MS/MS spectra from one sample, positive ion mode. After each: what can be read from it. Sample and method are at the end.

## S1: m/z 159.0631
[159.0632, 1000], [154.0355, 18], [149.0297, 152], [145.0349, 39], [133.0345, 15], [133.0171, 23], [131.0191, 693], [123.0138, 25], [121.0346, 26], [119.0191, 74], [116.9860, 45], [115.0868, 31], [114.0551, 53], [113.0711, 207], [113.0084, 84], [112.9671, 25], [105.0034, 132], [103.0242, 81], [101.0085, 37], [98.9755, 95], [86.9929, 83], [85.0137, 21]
Fragments with one fitting formula: 114.0551 C5H8NO2+, 113.0711 C5H9N2O+. Eluted at 0.3 min.

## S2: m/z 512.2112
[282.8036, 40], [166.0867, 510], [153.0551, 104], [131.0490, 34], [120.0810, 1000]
Fragments with one fitting formula: 153.0551 C8H9O3+, 120.0810 C8H10N+. Often a marker: 120.0810 (phenylalanine immonium); isomers are possible. Ranked ion formulas (unconfirmed): C22H35NNaO11+ (score 0.35, explains 92%); C28H34NO6S+ (score 0.30, explains 92%); C17H39NO14P+ (score 0.12, explains 92%). Eluted at 0.6 min.

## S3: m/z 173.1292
[173.1292, 61] (precursor), [150.0142, 21], [117.1024, 226] (C5H13N2O+), [100.0758, 1000] (C5H10NO+), [99.0919, 261] (C5H11N2+)
Tentatively N-[2-(propanoylamino)ethyl]propanamide, CCC(=O)NCCNC(=O)CC (C8H16N2O2, [M+H]+). Likely class: Carboxylic acids and derivatives. Estimated probability 0.53. Eluted at 0.8 min.
Structure candidates for C8H16N2O2 [M+H]+, most likely first: N-[2-(propanoylamino)ethyl]propanamide, CCC(=O)NCCNC(=O)CC, p=0.53; something else, p=0.47

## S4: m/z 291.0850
[291.0857, 50] (precursor), [259.1155, 139], [207.0654, 105] (C11H11O4+), [179.0704, 48] (C10H11O3+), [165.0548, 136] (C9H9O3+), [163.0397, 27], [162.0581, 24], [161.0600, 82] (C10H9O2+), [151.0391, 24], [147.0443, 228] (C9H7O2+), [145.0319, 93], [139.0391, 1000] (C7H7O3+), [123.0442, 529] (C7H7O2+), [119.0493, 28], [95.0494, 29], [84.0447, 38]
Likely epicatechin, Oc1cc(O)c2c(c1)OC(c1ccc(O)c(O)c1)C(O)C2 (C15H14O6, [M+H]+). Likely class: Flavonoids. Estimated probability 0.83. Eluted at 1.1 min.
Structure candidates for C15H14O6 [M+H]+, most likely first: epicatechin, Oc1cc(O)c2c(c1)OC(c1ccc(O)c(O)c1)C(O)C2, p=0.83; something else, p=0.17

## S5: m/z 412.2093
[412.2058, 190] (precursor), [394.1974, 51], [229.1440, 49] (C12H21O4+), [184.0737, 1000] (C5H15NO4P+), [125.0000, 88] (C2H6O4P+), [109.1016, 52] (C8H13+), [104.1072, 820] (C5H14NO+), [86.0967, 231] (C5H12N+)
Tentatively the lipid LPC 9:1;O (C17H34NO8P, [M+H]+). Estimated probability 0.76. Eluted at 2.7 min.

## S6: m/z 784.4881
[767.4659, 34], [325.0280, 22], [177.1122, 111] (C8H17O4+ (*CCOCCOCCOCCO)), [175.0969, 29], [133.0861, 526] (C6H13O3+ (*CCOCCOCCO)), [131.0702, 52] (C6H11O3+), [89.0599, 1000] (C4H9O2+ (*CCOCCO)), [87.0443, 198] (C4H7O2+)
Likely HO-PEG17-OH, OCCOCCOCCOCCOCCOCCOCCOCCOCCOCCOCCOCCOCCOCCOCCOCCOCCO (C34H70O18, [M+NH4]+). Likely class: Organooxygen compounds. Estimated probability 0.87. Eluted at 3.2 min.
Structure candidates for C34H70O18 [M+NH4]+, most likely first: HO-PEG17-OH, OCCOCCOCCOCCOCCOCCOCCOCCOCCOCCOCCOCCOCCOCCOCCOCCOCCO, p=0.87; something else, p=0.13

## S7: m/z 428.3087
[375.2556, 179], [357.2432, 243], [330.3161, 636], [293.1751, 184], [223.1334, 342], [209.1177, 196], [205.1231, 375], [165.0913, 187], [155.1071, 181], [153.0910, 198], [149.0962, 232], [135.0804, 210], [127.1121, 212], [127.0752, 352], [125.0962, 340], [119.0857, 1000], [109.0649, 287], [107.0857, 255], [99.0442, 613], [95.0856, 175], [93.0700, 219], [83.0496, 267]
Fragments with one fitting formula: 155.1071 C9H15O2+, 149.0962 C10H13O+, 135.0804 C9H11O+, 127.1121 C8H15O+, 125.0962 C8H13O+, 119.0857 C9H11+, 109.0649 C7H9O+, 107.0857 C8H11+, 99.0442 C5H7O2+, 95.0856 C7H11+, 93.0700 C7H9+, 83.0496 C5H7O+. Eluted at 4.3 min.

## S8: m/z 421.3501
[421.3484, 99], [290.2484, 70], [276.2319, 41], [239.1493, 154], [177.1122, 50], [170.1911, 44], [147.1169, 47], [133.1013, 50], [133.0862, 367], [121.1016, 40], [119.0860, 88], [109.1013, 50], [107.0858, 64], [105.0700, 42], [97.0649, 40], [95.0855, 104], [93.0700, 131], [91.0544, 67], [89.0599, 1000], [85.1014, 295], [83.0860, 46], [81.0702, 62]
Fragments with one fitting formula: 133.0862 C6H13O3+, 119.0860 C9H11+, 107.0858 C8H11+, 95.0855 C7H11+, 93.0700 C7H9+, 91.0544 C7H7+, 89.0599 C4H9O2+, 85.1014 C6H13+, 81.0702 C6H9+. Often a marker: 133.0862 (polyethylene glycol unit), 89.0599 (polyethylene glycol unit); isomers are possible. Eluted at 6.5 min.

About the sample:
Organism listed for the study: Homo sapiens
Mass spectrometer: Q Exactive
This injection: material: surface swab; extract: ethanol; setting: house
Dataset: Homechem LCMS data
Keywords: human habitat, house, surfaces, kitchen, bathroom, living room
